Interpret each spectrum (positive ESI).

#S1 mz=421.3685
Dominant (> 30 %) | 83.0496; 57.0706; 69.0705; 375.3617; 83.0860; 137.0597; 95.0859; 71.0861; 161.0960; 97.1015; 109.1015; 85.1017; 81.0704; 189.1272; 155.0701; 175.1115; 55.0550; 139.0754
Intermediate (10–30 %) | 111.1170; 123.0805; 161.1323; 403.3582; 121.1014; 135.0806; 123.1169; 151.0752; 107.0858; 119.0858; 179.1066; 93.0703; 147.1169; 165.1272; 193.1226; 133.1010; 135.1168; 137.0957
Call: Low-mass fragments fit 161.1323 C12H17+, 135.0806 C9H11O+, 123.0805 C8H11O+, 119.0858 C9H11+, 111.1170 C8H15+, 109.1015 C8H13+, 107.0858 C8H11+, 97.1015 C7H13+, 95.0859 C7H11+, 93.0703 C7H9+, 85.1017 C6H13+, 83.0860 C6H11+, 83.0496 C5H7O+, 81.0704 C6H9+, 71.0861 C5H11+, 69.0705 C5H9+. No confident formula. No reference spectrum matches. tR 502 s.

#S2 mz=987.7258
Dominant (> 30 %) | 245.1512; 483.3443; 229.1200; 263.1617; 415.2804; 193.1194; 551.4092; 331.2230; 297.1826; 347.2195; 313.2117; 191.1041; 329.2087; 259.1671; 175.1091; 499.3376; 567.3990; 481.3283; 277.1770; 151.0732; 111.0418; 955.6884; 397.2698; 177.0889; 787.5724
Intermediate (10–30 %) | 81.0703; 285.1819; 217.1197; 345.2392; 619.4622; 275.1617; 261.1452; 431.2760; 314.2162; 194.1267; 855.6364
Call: Low-mass fragments fit 81.0703 C6H9+. No confident formula. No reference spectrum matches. tR 508 s.

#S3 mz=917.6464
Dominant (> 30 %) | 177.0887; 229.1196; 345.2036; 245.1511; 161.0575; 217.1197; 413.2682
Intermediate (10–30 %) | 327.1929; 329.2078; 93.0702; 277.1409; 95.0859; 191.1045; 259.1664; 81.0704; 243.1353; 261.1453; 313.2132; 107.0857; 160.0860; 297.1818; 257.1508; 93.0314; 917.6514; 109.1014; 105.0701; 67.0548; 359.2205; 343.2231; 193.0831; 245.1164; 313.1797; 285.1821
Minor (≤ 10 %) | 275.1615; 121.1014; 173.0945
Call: Low-mass fragments fit 109.1014 C8H13+, 107.0857 C8H11+, 105.0701 C8H9+, 95.0859 C7H11+, 93.0702 C7H9+, 81.0704 C6H9+, 67.0548 C5H7+. No confident formula. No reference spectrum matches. tR 503 s.

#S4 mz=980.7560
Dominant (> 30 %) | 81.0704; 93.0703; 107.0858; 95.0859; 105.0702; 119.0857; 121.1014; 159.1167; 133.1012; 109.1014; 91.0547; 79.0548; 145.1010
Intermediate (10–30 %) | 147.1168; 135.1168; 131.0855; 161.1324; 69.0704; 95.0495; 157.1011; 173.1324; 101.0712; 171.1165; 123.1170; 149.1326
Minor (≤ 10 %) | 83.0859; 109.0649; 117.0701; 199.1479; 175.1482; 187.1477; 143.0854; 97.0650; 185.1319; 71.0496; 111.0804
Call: Low-mass fragments fit 173.1324 C13H17+, 171.1165 C13H15+, 161.1324 C12H17+, 159.1167 C12H15+, 157.1011 C12H13+, 149.1326 C11H17+, 145.1010 C11H13+, 143.0854 C11H11+, 131.0855 C10H11+, 119.0857 C9H11+, 117.0701 C9H9+, 111.0804 C7H11O+, 109.1014 C8H13+, 109.0649 C7H9O+, 107.0858 C8H11+, 105.0702 C8H9+, 101.0712 C4H9N2O+, 97.0650 C6H9O+, 95.0859 C7H11+, 95.0495 C6H7O+, 93.0703 C7H9+, 91.0547 C7H7+, 83.0859 C6H11+, 81.0704 C6H9+, 79.0548 C6H7+, 71.0496 C4H7O+, 69.0704 C5H9+. Commonly read as 91.0547 (benzyl or tropylium), though other structures fit. No confident formula. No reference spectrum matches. tR 515 s.

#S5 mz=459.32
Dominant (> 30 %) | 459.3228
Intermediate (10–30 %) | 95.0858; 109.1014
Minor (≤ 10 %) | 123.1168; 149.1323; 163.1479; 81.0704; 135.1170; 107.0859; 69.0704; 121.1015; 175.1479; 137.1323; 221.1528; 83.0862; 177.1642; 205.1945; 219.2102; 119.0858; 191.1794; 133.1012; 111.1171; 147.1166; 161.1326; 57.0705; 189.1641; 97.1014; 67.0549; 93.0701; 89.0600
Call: Low-mass fragments fit 163.1479 C12H19+, 161.1326 C12H17+, 149.1323 C11H17+, 137.1323 C10H17+, 119.0858 C9H11+, 111.1171 C8H15+, 109.1014 C8H13+, 107.0859 C8H11+, 97.1014 C7H13+, 95.0858 C7H11+, 83.0862 C6H11+, 81.0704 C6H9+, 69.0704 C5H9+, 67.0549 C5H7+, 57.0705 C4H9+. No confident formula. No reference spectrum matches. tR 510 s.

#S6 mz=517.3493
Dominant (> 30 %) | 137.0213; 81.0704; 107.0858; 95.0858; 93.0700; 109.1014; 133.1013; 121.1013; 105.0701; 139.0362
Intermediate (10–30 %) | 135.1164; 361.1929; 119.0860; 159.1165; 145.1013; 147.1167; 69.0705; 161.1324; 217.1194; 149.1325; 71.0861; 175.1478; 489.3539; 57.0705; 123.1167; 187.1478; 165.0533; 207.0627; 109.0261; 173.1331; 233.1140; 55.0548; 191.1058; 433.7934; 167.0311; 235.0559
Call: Low-mass fragments fit 173.1331 C13H17+, 161.1324 C12H17+, 159.1165 C12H15+, 149.1325 C11H17+, 145.1013 C11H13+, 119.0860 C9H11+, 109.1014 C8H13+, 107.0858 C8H11+, 105.0701 C8H9+, 95.0858 C7H11+, 93.0700 C7H9+, 81.0704 C6H9+, 71.0861 C5H11+, 69.0705 C5H9+, 57.0705 C4H9+, 55.0548 C4H7+. No confident formula. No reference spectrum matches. tR 498 s.

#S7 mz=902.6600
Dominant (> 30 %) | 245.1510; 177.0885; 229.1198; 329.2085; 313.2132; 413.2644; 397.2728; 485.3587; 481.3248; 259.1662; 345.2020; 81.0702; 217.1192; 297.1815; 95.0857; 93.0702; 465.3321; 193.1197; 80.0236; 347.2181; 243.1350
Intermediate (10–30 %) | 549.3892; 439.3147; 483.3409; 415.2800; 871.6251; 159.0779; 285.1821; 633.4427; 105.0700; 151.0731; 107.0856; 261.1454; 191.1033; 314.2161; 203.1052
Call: Low-mass fragments fit 107.0856 C8H11+, 105.0700 C8H9+, 95.0857 C7H11+, 93.0702 C7H9+, 81.0702 C6H9+. No confident formula. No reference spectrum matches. tR 495 s.

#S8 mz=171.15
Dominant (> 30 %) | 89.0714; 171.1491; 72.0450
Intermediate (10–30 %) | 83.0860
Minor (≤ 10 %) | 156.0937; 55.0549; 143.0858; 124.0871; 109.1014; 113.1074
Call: Low-mass fragments fit 89.0714 C3H9N2O+, 83.0860 C6H11+, 72.0450 C3H6NO+. No confident formula. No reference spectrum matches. tR 509 s.

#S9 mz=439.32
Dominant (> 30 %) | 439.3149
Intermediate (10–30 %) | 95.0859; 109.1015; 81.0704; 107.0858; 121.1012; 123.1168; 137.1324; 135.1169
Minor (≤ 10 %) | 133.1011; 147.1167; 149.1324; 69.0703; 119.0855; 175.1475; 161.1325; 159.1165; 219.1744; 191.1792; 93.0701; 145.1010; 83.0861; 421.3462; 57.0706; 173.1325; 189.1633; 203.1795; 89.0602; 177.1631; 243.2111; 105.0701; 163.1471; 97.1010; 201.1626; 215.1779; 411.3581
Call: Low-mass fragments fit 173.1325 C13H17+, 161.1325 C12H17+, 159.1165 C12H15+, 149.1324 C11H17+, 145.1010 C11H13+, 137.1324 C10H17+, 119.0855 C9H11+, 109.1015 C8H13+, 107.0858 C8H11+, 105.0701 C8H9+, 97.1010 C7H13+, 95.0859 C7H11+, 93.0701 C7H9+, 89.0602 C4H9O2+, 83.0861 C6H11+, 81.0704 C6H9+, 69.0703 C5H9+. Commonly read as 89.0602 (polyethylene glycol unit), though other structures fit. No confident formula. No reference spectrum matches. tR 496 s.

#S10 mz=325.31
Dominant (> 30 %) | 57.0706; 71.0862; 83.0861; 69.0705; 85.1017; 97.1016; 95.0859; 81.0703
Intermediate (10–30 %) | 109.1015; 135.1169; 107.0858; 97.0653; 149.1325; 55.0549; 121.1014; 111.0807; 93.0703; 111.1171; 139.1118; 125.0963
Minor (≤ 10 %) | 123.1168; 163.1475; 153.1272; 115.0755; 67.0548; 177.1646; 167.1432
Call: Low-mass fragments fit 153.1272 C10H17O+, 139.1118 C9H15O+, 125.0963 C8H13O+, 115.0755 C6H11O2+, 111.1171 C8H15+, 111.0807 C7H11O+, 109.1015 C8H13+, 107.0858 C8H11+, 97.1016 C7H13+, 97.0653 C6H9O+, 95.0859 C7H11+, 93.0703 C7H9+, 85.1017 C6H13+, 83.0861 C6H11+, 81.0703 C6H9+, 71.0862 C5H11+, 69.0705 C5H9+, 67.0548 C5H7+, 55.0549 C4H7+. No confident formula. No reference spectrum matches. tR 501 s.

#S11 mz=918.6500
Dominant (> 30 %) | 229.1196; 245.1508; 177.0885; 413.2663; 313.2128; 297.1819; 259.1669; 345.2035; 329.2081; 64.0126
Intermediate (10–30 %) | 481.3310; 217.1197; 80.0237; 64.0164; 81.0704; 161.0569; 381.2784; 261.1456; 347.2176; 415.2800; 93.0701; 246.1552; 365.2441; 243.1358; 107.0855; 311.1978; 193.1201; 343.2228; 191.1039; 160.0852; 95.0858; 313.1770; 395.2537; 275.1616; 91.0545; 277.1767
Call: Low-mass fragments fit 107.0855 C8H11+, 95.0858 C7H11+, 93.0701 C7H9+, 91.0545 C7H7+, 81.0704 C6H9+. Commonly read as 91.0545 (benzyl or tropylium), though other structures fit. No confident formula. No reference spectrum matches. tR 492 s.

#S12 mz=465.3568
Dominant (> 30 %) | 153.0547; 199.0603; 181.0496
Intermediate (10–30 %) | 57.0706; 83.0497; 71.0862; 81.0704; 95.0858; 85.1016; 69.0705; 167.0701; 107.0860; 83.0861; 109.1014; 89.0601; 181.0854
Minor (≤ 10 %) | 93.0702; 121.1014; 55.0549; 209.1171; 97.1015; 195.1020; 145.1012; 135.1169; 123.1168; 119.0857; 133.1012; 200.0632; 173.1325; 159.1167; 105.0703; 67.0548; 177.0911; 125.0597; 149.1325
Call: Low-mass fragments fit 173.1325 C13H17+, 159.1167 C12H15+, 153.0547 C8H9O3+, 149.1325 C11H17+, 145.1012 C11H13+, 125.0597 C7H9O2+, 119.0857 C9H11+, 109.1014 C8H13+, 107.0860 C8H11+, 105.0703 C8H9+, 97.1015 C7H13+, 95.0858 C7H11+, 93.0702 C7H9+, 89.0601 C4H9O2+, 85.1016 C6H13+, 83.0861 C6H11+, 83.0497 C5H7O+, 81.0704 C6H9+, 71.0862 C5H11+, 69.0705 C5H9+, 67.0548 C5H7+, 55.0549 C4H7+. No confident formula. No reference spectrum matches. tR 503 s.

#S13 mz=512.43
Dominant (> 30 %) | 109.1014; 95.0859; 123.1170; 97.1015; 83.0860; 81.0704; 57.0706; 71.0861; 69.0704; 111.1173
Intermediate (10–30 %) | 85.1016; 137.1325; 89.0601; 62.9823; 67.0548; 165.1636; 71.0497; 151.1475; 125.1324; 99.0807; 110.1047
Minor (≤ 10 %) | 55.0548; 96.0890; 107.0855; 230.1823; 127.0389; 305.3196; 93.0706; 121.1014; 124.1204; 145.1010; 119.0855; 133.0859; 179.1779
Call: Low-mass fragments fit 165.1636 C12H21+, 137.1325 C10H17+, 127.0389 C6H7O3+, 125.1324 C9H17+, 111.1173 C8H15+, 109.1014 C8H13+, 107.0855 C8H11+, 99.0807 C6H11O+, 97.1015 C7H13+, 95.0859 C7H11+, 93.0706 C7H9+, 89.0601 C4H9O2+, 85.1016 C6H13+, 83.0860 C6H11+, 81.0704 C6H9+, 71.0861 C5H11+, 71.0497 C4H7O+, 69.0704 C5H9+, 67.0548 C5H7+, 57.0706 C4H9+, 55.0548 C4H7+. Commonly read as 89.0601 (polyethylene glycol unit), though other structures fit. No confident formula. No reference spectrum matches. tR 492 s.

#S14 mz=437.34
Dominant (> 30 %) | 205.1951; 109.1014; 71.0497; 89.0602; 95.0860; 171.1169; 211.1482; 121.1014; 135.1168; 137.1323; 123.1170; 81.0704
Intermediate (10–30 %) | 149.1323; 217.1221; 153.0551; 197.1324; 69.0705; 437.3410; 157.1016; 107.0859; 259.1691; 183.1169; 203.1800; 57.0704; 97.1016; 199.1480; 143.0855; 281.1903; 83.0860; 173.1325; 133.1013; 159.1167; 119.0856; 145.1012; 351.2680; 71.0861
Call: Low-mass fragments fit 173.1325 C13H17+, 171.1169 C13H15+, 159.1167 C12H15+, 157.1016 C12H13+, 153.0551 C8H9O3+, 149.1323 C11H17+, 145.1012 C11H13+, 143.0855 C11H11+, 137.1323 C10H17+, 119.0856 C9H11+, 109.1014 C8H13+, 107.0859 C8H11+, 97.1016 C7H13+, 95.0860 C7H11+, 89.0602 C4H9O2+, 83.0860 C6H11+, 81.0704 C6H9+, 71.0861 C5H11+, 71.0497 C4H7O+, 69.0705 C5H9+, 57.0704 C4H9+. Commonly read as 89.0602 (polyethylene glycol unit), though other structures fit. No confident formula. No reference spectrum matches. tR 510 s.

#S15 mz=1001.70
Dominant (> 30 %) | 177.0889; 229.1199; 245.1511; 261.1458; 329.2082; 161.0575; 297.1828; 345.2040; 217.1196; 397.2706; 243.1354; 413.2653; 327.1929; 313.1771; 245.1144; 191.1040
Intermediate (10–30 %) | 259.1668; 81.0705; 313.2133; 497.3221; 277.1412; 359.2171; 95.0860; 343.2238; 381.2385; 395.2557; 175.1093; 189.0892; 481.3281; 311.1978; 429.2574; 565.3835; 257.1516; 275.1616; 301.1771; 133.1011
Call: Low-mass fragments fit 95.0860 C7H11+, 81.0705 C6H9+. No confident formula. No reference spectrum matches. tR 494 s.

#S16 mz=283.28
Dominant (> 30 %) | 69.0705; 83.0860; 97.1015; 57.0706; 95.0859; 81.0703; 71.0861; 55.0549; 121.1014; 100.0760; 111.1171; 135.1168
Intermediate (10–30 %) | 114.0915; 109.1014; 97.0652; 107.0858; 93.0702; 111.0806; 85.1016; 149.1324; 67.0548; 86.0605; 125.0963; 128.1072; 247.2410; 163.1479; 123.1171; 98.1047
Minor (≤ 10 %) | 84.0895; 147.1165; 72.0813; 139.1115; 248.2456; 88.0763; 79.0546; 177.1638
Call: Low-mass fragments fit 83.0860 C6H11+, 81.0703 C6H9+, 79.0546 C6H7+, 72.0813 C4H10N+, 71.0861 C5H11+, 69.0705 C5H9+, 67.0548 C5H7+, 57.0706 C4H9+, 55.0549 C4H7+. No confident formula. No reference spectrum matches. tR 513 s.

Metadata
Source: Euphorbiaceae
MS platform: Q-Exactive Plus
Study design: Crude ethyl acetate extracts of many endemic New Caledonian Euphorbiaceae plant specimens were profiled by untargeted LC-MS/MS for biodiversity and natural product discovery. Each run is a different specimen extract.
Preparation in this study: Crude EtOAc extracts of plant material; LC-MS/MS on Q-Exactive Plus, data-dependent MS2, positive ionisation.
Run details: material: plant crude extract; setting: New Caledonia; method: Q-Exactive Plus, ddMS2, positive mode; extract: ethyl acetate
Data set: New Caledonian Euphorbiaceae part2
